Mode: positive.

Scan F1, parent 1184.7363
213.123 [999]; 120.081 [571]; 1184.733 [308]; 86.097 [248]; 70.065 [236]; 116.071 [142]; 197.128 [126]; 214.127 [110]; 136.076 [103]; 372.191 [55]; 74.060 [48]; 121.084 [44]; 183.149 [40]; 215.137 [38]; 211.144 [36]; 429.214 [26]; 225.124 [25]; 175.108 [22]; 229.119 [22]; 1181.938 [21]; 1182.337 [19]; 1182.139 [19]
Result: Small ions: 136.076 C8H10NO+, 120.081 C8H10N+, 116.071 C5H10NO2+, 86.097 C5H12N+, 70.065 C4H8N+. No confident formula. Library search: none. Observed at 6.4 min.

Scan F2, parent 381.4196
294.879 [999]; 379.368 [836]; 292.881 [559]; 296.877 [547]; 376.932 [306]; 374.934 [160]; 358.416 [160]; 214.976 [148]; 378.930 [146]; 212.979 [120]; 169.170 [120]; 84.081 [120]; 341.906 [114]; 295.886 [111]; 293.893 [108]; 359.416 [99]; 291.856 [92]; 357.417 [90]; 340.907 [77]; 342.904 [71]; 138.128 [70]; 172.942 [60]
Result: Small ions: 169.170 C10H21N2+, 138.128 C9H16N+, 84.081 C5H10N+. No confident formula. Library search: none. Observed at 6.9 min.

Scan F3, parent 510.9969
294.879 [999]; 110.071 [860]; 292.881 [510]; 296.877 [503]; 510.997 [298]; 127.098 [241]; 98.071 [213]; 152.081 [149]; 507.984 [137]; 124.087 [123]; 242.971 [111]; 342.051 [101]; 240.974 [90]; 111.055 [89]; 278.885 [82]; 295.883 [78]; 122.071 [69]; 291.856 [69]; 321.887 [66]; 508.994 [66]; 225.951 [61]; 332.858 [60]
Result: Small ions: 152.081 C7H10N3O+, 111.055 C5H7N2O+. No confident formula. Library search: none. Observed at 6.2 min.

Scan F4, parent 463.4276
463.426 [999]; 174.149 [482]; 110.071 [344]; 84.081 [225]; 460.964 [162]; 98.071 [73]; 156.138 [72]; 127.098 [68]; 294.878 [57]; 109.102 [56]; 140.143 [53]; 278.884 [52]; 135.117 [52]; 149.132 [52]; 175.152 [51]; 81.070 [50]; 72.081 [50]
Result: Small ions: 156.138 C9H18NO+, 149.132 C11H17+, 140.143 C9H18N+, 135.117 C10H15+, 109.102 C8H13+, 98.071 C4H8N3+, 84.081 C5H10N+, 81.070 C6H9+, 72.081 C4H10N+. No confident formula. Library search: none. Observed at 7.4 min.

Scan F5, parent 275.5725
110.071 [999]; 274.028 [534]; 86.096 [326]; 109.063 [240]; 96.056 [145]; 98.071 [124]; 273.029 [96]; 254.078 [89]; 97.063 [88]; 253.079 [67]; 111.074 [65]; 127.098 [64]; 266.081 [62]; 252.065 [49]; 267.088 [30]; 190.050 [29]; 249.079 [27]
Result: No confident formula. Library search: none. Observed at 4.9 min.

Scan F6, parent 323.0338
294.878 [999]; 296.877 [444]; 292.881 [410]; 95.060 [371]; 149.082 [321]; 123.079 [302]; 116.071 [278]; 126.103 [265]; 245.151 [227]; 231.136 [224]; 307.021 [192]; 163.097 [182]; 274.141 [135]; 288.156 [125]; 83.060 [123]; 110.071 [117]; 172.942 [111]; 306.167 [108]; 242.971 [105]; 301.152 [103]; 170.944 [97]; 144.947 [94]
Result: Small ions: 116.071 C5H10NO2+, 95.060 C5H7N2+, 83.060 C4H7N2+. No confident formula. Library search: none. Observed at 4.8 min.

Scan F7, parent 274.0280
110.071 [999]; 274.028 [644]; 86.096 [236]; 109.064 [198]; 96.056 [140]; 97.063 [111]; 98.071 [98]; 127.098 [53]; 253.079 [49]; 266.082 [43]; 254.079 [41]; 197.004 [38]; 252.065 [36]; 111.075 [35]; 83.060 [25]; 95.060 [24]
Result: Tentative formulas, best first: C12H8N3O3S+, score 0.89. If right, neutral C12H7N3O3S, [M+H]+. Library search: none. Observed at 4.9 min.

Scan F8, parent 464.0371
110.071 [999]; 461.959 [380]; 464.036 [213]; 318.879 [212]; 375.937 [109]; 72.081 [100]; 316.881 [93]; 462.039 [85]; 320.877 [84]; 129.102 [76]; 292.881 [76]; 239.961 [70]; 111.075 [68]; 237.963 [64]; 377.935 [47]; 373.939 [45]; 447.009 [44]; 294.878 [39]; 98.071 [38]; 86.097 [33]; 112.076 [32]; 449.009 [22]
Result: Small ions: 129.102 C6H13N2O+, 72.081 C4H10N+. No confident formula. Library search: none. Observed at 5.5 min.

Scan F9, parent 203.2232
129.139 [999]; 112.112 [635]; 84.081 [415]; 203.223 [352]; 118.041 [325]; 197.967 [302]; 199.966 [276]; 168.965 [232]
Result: Likely Spermine, NCCCNCCCCNCCCN (C10H26N4, [M+H]+). Some main peaks are unassigned, so the spectrum may be mixed. Observed at 5.1 min.

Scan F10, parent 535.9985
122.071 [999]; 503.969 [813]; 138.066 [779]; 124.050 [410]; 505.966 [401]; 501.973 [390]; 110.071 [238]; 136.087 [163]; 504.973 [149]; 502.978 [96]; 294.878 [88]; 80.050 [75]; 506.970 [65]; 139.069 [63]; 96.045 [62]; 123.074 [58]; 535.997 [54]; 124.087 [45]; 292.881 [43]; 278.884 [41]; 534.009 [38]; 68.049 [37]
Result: Precursor loses CH4O to 503.969. Small ions: 96.045 C5H6NO+, 80.050 C5H6N+. No confident formula. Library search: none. Observed at 6.7 min.

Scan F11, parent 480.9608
294.879 [999] (C4H9Br2O5+ (loss of C11H10N2O)); 124.051 [913]; 347.869 [791] (C6H8Br2NO6+ (loss of C9H11N)); 112.039 [726] (C5H6NO2+); 110.071 [516]; 292.881 [486] (C8H7Br2O2+ (loss of C7H12N2O4)); 345.871 [450] (C10H6Br2NO3+ (loss of C5H13NO3)); 86.060 [316] (C4H8NO+); 466.954 [245]; 467.954 [225] (C14H18Br2N2O6+•); 101.060 [198] (C5H9O2+); 332.858 [190]; 319.875 [185] (C5H8Br2NO5+ (loss of C10H11NO)); 144.066 [168] (C6H10NO3+); 348.875 [164]; 296.877 [142] (C10H5Br2N+•); 317.876 [114] (C9H6Br2NO2+ (loss of C6H13NO4)); 330.859 [113] (C10H5Br2O3+ (loss of C5H14N2O3)); 98.072 [102]; 346.876 [100]; 127.098 [98]; 349.868 [95]
Result: Tentative composition C15H19Br2N2O6+. (p = 0.57). Observed at 7.1 min.

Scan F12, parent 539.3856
539.385 [999] (precursor); 521.374 [113] (C33H49N2O3+ (loss of H2O)); 110.072 [68]; 522.376 [60]; 537.365 [52]
Result: Tentative composition C33H51N2O4+. (p = 0.72). Observed at 7.8 min.
Chance of each structure for C33H50N2O4 [M+H]+: CCCCCCOc1ccc(C(CCCCCCCC(=NO)c2ccc(OCCCCCC)cc2)=NO)cc1 7%; COc1cc(C=NNC(=O)CCC(C)C2CCC3C4C(O)CC5CC(O)CCC5(C)C4CCC23C)ccc1C 5%; none of these 88%

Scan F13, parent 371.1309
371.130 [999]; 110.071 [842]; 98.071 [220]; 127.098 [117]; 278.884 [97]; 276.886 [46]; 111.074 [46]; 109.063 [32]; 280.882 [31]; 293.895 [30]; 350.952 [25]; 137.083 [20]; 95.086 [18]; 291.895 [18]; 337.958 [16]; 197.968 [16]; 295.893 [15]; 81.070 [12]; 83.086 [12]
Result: No confident formula. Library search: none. Observed at 7.9 min.

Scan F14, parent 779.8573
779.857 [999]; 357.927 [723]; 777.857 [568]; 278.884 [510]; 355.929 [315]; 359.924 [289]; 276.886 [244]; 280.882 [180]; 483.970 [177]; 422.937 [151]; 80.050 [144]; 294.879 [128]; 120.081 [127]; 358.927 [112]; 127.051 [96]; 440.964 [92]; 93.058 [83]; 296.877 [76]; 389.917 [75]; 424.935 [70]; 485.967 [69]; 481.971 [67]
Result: Small ions: 120.081 C8H10N+, 80.050 C5H6N+. No confident formula. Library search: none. Observed at 7.2 min.

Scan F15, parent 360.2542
360.254 [999] (precursor); 207.126 [146] (C12H17NO2+•); 358.238 [58]; 276.160 [43] (C16H22NO3+ (loss of C6H12)); 283.275 [42]; 110.071 [39]; 292.881 [31]; 246.149 [30] (C15H20NO2+ (loss of C7H14O)); 294.881 [29]; 208.130 [25]; 112.113 [25] (C7H14N+)
Result: Tentative composition C22H34NO3+. (p = 0.62). Observed at 6.1 min.
Chance of each structure for C22H33NO3 [M+H]+: Cyclomethycaine, CC1CCCCN1CCCOC(=O)c1ccc(OC2CCCCC2)cc1 15%; none of these 85%

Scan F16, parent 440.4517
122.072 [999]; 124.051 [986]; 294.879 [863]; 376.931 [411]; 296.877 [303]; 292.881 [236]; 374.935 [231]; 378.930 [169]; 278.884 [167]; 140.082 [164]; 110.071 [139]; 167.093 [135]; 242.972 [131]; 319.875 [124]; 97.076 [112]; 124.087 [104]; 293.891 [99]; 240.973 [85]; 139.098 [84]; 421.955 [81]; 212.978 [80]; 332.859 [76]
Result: Small ions: 97.076 C5H9N2+. No confident formula. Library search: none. Observed at 6.4 min.

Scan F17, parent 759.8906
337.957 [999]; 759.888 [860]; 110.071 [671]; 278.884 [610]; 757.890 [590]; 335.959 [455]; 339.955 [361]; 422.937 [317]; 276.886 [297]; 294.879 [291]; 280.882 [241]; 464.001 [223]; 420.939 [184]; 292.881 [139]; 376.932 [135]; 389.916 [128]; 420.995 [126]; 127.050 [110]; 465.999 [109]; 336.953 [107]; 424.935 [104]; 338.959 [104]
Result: Small ions: 127.050 C5H7N2O2+. No confident formula. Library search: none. Observed at 7.5 min.

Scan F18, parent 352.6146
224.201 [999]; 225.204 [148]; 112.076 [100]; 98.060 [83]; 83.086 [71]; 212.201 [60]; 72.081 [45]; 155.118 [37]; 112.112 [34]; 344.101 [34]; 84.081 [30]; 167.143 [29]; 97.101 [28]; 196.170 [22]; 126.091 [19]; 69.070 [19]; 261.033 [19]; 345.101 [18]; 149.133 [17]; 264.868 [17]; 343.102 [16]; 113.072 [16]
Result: Small ions: 112.076 C6H10NO+, 98.060 C5H8NO+, 83.086 C6H11+. No confident formula. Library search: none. Observed at 6.7 min.

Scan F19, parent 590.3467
184.074 [999] (C5H15NO4P+); 104.107 [499] (C5H14NO+); 590.347 [437] (precursor); 572.335 [430] (C29H51NO8P+ (loss of H2O)); 573.339 [147]; 86.097 [82] (C5H12N+); 185.076 [75]; 125.000 [61] (C2H6O4P+); 294.879 [31]; 110.072 [29]
Result: C29H53NO9P+; most likely C29H52NO9P as [M+H]+. No structure assigned. (p = 0.79). Observed at 7.9 min.
Chance of each structure for C29H52NO9P [M+H]+: CCCCCCC=CC1C2CC(OO2)C1CC=CCCCCC(=O)OC(CO)COP(=O)([O-])OCC[N+](C)(C)C (in silico) 4%; C=CC1(C)CC(=O)C2C3(C)CCCC(C)(C)C3C(O)C(OCC(COP(=O)([O-])OCC[N+](C)(C)C)OC)C2(C)O1 4%; none of these 92%

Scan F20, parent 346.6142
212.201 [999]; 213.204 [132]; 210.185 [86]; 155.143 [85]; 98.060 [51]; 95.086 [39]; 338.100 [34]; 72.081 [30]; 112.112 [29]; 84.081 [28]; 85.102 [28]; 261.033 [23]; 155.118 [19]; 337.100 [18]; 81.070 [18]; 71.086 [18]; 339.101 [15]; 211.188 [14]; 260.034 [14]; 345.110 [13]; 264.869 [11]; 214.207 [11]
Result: Small ions: 98.060 C5H8NO+. No confident formula. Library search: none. Observed at 6.7 min.

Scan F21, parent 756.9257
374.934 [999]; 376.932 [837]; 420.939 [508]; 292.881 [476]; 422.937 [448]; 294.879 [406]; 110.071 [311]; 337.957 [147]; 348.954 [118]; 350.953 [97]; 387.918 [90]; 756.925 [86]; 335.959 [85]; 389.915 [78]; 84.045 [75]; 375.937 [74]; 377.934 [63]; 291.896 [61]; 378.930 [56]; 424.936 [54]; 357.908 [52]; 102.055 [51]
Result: Small ions: 102.055 C4H8NO2+, 84.045 C4H6NO+. No confident formula. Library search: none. Observed at 7.7 min.

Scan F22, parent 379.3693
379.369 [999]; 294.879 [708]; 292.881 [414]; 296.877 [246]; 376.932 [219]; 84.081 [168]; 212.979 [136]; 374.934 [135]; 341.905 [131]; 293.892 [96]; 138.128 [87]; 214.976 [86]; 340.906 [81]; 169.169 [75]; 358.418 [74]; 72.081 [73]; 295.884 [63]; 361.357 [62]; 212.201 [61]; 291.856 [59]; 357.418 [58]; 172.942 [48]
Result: Small ions: 169.169 C10H21N2+, 138.128 C9H16N+, 84.081 C5H10N+, 72.081 C4H10N+. No confident formula. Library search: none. Observed at 6.8 min.

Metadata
Source: Iotrochota (sponge)
Study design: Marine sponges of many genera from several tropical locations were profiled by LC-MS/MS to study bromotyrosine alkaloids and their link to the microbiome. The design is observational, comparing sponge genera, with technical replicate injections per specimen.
Sample metadata: setting: Solomon Islands; extract: dichloromethane-methanol (1:1); material: frozen sponge tissue; method: C18 reversed phase, positive ESI, Bruker ImpactII Qq-TOF
Title: Mass spec data for marine sponges of disparate phylogeny
Tags: Marine sponge, Natural products
Accession: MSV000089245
